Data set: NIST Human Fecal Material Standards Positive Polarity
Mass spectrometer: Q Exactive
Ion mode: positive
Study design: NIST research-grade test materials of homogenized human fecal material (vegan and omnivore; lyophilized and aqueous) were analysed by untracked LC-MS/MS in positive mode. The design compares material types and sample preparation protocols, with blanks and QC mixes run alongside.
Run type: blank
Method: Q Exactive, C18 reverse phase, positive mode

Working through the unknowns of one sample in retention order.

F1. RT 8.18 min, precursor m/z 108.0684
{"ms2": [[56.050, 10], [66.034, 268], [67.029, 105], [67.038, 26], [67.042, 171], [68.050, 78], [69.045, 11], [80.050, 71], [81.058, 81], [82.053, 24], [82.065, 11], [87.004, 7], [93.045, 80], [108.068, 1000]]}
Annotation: Neutral losses: HCN to 81.058. Small ions: 93.045 C5H5N2+, 67.029 C3H3N2+, 66.034 C4H4N+.

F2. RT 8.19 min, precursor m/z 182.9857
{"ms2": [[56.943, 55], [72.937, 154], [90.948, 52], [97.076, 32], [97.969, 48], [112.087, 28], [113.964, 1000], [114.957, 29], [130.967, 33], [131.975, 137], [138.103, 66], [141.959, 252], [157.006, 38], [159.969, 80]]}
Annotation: Reads as inorganic or metal-containing ion.

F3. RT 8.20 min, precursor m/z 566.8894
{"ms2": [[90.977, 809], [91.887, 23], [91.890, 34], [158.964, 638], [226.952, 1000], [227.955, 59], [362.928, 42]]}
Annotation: Reads as inorganic or metal-containing ion.

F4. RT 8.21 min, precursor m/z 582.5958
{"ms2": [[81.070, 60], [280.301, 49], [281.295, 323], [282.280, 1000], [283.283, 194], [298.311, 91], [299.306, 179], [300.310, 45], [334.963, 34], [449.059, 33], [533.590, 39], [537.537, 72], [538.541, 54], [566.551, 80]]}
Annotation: [M+NH4]+ of C36H72N2O2; a weak lead is N-[2-(hexadecanoylamino)ethyl]octadecanamide, CCCCCCCCCCCCCCCCCC(=O)NCCNC(=O)CCCCCCCCCCCCCCC or something close to it.
Possible structures for C36H72N2O2 [M+NH4]+ (probability): N-[2-(hexadecanoylamino)ethyl]octadecanamide, CCCCCCCCCCCCCCCCCC(=O)NCCNC(=O)CCCCCCCCCCCCCCC (0.69); not listed (0.31)

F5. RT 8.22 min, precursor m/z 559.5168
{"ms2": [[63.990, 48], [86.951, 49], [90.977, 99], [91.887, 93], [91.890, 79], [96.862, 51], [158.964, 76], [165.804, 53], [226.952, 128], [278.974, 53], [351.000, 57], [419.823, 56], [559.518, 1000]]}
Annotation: Reads as inorganic or metal-containing ion.

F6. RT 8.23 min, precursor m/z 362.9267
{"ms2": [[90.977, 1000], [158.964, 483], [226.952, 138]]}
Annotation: Reads as salt cluster ion (C5H5O10Na6+).

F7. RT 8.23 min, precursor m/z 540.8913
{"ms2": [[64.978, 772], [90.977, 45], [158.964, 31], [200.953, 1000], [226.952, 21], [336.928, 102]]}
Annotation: Reads as inorganic or metal-containing ion.

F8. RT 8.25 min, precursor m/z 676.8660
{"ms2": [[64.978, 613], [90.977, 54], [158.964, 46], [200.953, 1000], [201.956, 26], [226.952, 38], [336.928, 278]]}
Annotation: Reads as inorganic or metal-containing ion.
